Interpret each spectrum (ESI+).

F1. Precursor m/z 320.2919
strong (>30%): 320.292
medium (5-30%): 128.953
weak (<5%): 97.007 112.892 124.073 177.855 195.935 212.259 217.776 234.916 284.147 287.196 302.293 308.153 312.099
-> Tentative composition C19H39NNaO+. Another ion of the same compound would help confirm this. RT = 1900 s

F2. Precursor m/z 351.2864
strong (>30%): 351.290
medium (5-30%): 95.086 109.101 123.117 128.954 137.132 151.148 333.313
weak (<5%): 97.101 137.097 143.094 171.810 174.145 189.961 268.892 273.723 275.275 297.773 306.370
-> Fragments with one fitting formula: 151.148 C11H19+, 137.132 C10H17+, 137.097 C9H13O+, 123.117 C9H15+, 109.101 C8H13+, 97.101 C7H13+, 95.086 C7H11+. RT = 1926 s

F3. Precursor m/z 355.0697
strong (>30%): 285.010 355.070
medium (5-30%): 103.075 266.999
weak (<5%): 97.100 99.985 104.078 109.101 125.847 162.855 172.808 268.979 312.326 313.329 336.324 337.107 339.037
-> Reads as siloxane background ion. (p = 0.95). RT = 1854 s

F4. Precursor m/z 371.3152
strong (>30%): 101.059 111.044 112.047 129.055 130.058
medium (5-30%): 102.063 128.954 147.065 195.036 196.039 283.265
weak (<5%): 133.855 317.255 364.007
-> Tentatively Di(2-ethylhexyl) adipate, CCCCC(CC)COC(=O)CCCCC(=O)OCC(CC)CCCC (C22H42O4, [M+H]+). Likely class: Fatty Acyls. (p = 0.70). RT = 1995 s.
Fragment ions: 147.065 C6H11O4+; 129.055 C6H9O3+; 111.044 C6H7O2+; 101.059 C5H9O2+
Candidates for C22H42O4 [M+H]+, with the chance of each: Di(2-ethylhexyl) adipate, CCCCC(CC)COC(=O)CCCCC(=O)OCC(CC)CCCC: 0.70; Dioctyl adipate, CCCCCCCCOC(=O)CCCCC(=O)OCCCCCCCC: 0.08; not listed: 0.22

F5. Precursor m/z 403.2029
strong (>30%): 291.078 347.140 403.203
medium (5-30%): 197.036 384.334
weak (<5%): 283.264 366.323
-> Tentative composition C23H32O4P+. (p = 0.60). RT = 1891 s.
Fragment ions: 403.203 C23H32O4P+ (precursor); 347.140 C19H24O4P+ (C4H8 lost); 291.078 C15H16O4P+; 197.036 C9H10O3P+
Candidates for C23H31O4P [M+H]+, with the chance of each: Cc1cc2c(c(C(C)(C)C)c1)OP(=O)(O)Oc1c(cc(C)cc1C(C)(C)C)C2: 0.26; not listed: 0.74

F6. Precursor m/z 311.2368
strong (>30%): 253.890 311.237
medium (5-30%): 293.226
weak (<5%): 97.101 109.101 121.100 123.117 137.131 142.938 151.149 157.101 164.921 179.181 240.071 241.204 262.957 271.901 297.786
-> Mass differences fit H2O to 293.226. Fragments with one fitting formula: 123.117 C9H15+, 109.101 C8H13+, 97.101 C7H13+. RT = 1867 s

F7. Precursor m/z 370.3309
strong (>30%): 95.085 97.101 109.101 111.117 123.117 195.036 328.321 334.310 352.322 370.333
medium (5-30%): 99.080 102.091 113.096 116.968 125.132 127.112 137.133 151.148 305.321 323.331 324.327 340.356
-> C22H44NO3+; most likely C22H43NO3 as [M+H]+. No structure assigned. (p = 0.90). RT = 1986 s.
Fragment ions: 370.333 C22H44NO3+ (precursor); 334.310 C22H40NO+ (2 H2O lost); 328.321 C20H42NO2+ (C2H2O lost); 324.327 C21H42NO+ (CH2O2 lost); 151.148 C11H19+; 137.133 C10H17+; 127.112 C8H15O+; 125.132 C9H17+; 123.117 C9H15+; 113.096 C7H13O+; 111.117 C8H15+; 109.101 C8H13+; 102.091 C5H12NO+; 99.080 C6H11O+; 97.101 C7H13+; 95.085 C7H11+
Candidates for C22H43NO3 [M+H]+, with the chance of each: 2-acetamidoicosanoic acid, CCCCCCCCCCCCCCCCCCC(NC(C)=O)C(=O)O: 0.19; not listed: 0.81

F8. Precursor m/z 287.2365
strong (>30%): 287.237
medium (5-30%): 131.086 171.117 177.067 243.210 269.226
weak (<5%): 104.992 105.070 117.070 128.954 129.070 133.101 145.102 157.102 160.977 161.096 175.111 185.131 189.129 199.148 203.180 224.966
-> Composition C20H31O+; not identified further. (p = 1.00). RT = 1953 s.
Fragment ions: 287.237 C20H31O+ (precursor); 269.226 C20H29+ (H2O lost); 243.210 C18H27+ (C2H4O lost); 199.148 C15H19+ (C5H12O lost); 175.111 C12H15O+; 171.117 C13H15+; 161.096 C11H13O+; 157.102 C12H13+; 133.101 C10H13+; 131.086 C10H11+; 129.070 C10H9+; 117.070 C9H9+; 105.070 C8H9+

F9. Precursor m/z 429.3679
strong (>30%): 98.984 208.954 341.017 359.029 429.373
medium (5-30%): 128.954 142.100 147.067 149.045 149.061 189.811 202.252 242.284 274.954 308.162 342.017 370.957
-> Reads as siloxane background ion. (p = 0.95). RT = 2002 s

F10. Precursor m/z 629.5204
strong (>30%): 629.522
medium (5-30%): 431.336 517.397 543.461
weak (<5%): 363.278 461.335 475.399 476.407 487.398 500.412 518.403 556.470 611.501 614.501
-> Formula candidates: C34H69N4O6+ 0.09. RT = 2011 s

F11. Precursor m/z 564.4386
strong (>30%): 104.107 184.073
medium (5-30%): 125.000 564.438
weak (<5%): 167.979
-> C30H63NO6P+; most likely C30H62NO6P as [M+H]+. No structure assigned. (p = 0.93). RT = 1971 s.
Fragment ions: 564.438 C30H63NO6P+ (precursor); 184.073 C5H15NO4P+; 125.000 C2H6O4P+; 104.107 C5H14NO+

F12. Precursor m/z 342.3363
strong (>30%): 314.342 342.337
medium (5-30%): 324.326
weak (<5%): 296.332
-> C21H44NO2+; most likely C21H43NO2 as [M+H]+. No structure assigned. (p = 0.89). RT = 1907 s.
Fragment ions: 342.337 C21H44NO2+ (precursor); 324.326 C21H42NO+ (H2O lost); 314.342 C20H44NO+ (CO lost)

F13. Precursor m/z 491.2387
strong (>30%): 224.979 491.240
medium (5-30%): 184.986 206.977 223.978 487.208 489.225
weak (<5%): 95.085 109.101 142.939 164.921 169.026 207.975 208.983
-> Tentative composition C25H35N2O8+. This scan alone may not settle the call. Much of the strong signal is not assigned to this ion. RT = 1857 s

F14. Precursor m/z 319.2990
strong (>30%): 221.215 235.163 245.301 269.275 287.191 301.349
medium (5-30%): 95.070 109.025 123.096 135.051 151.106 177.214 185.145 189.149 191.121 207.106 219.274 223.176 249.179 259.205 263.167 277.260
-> Tentative composition C22H39O+. This scan alone may not settle the call. Much of the strong signal is not assigned to this ion. RT = 1921 s

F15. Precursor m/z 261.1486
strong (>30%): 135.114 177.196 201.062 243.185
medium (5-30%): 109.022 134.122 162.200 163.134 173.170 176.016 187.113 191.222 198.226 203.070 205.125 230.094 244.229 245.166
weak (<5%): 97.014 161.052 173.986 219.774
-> Composition C16H21O3+; not identified further. This scan alone may not settle the call. Much of the strong signal is not assigned to this ion. RT = 1938 s

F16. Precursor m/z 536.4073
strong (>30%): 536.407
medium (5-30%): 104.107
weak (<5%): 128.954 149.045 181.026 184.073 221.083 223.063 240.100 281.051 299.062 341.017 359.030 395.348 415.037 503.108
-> Fragments with one fitting formula: 104.107 C5H14NO+. Commonly read as 104.107 (choline), though other structures fit. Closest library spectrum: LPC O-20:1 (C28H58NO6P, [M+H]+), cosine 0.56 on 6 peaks; too weak to name it. RT = 1908 s

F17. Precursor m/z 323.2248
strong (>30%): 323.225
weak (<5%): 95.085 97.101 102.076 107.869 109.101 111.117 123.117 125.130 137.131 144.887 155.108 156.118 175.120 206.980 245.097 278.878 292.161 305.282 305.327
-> Fragments with one fitting formula: 123.117 C9H15+, 111.117 C8H15+, 109.101 C8H13+, 97.101 C7H13+, 95.085 C7H11+. Formula candidates: C16H35O4S+ 0.13. RT = 1863 s

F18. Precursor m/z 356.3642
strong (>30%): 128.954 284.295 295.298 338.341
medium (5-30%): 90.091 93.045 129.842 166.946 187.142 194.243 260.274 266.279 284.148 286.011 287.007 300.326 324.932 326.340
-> Fragments with one fitting formula: 93.045 C5H5N2+, 90.091 C4H12NO+. RT = 1913 s

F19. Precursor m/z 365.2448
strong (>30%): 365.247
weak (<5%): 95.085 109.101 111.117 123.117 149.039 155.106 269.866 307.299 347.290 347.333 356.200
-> Tentative composition C23H34NaO2+. Another ion of the same compound would help confirm this. RT = 1851 s

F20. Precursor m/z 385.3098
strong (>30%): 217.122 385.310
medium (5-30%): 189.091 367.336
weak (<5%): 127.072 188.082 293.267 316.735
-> Formula candidates: C26H41O2+ 0.68. Assuming C26H41O2+: assigned ions: 217.122 C14H17O2+, 189.091 C12H13O2+. RT = 1929 s

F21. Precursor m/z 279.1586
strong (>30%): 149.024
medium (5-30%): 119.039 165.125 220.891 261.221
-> C16H23O4+; most likely C16H22O4 as [M+H]+. No structure assigned. Likely class: Benzene and substituted derivatives. (p = 0.77). RT = 1862 s.
Fragment ions: 149.024 C8H5O3+
Candidates for C16H22O4 [M+H]+, with the chance of each: Octyl hydrogen phthalate, CCCCCCCCOC(=O)c1ccccc1C(=O)O: 0.26; Diisobutyl phthalate, CC(C)COC(=O)c1ccccc1C(=O)OCC(C)C: 0.07; Dibutyl phthalate, CCCCOC(=O)c1ccccc1C(=O)OCCCC: 0.06; 2-Methyl butyl propyl phthalate, CCCOC(=O)c1ccccc1C(=O)OCC(C)CC: 0.03; not listed: 0.58

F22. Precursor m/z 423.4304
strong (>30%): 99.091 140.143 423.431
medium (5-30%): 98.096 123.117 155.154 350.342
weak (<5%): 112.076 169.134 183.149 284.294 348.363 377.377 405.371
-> Tentatively N-(2,2,6,6-tetramethylpiperidin-4-yl)octadecanamide, CCCCCCCCCCCCCCCCCC(=O)NC1CC(C)(C)NC(C)(C)C1 or a related isomer (C27H54N2O, [M+H]+). (p = 0.65). RT = 2004 s.
Fragment ions: 423.431 C27H55N2O+ (precursor); 350.342 C23H44NO+ (C4H11N lost); 284.294 C18H38NO+; 169.134 C9H17N2O+; 155.154 C9H19N2+; 140.143 C9H18N+; 123.117 C9H15+; 99.091 C5H11N2+; 98.096 C6H12N+
Candidates for C27H54N2O [M+H]+, with the chance of each: N-(2,2,6,6-tetramethylpiperidin-4-yl)octadecanamide, CCCCCCCCCCCCCCCCCC(=O)NC1CC(C)(C)NC(C)(C)C1: 0.65; not listed: 0.35

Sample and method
Species: Homo sapiens
MS platform: LTQ Orbitrap Velos
Method: lipidomics, positive mode
Treatment: mock infection
Material: Calu-3 2B4 cells
Time: 0 hours
Data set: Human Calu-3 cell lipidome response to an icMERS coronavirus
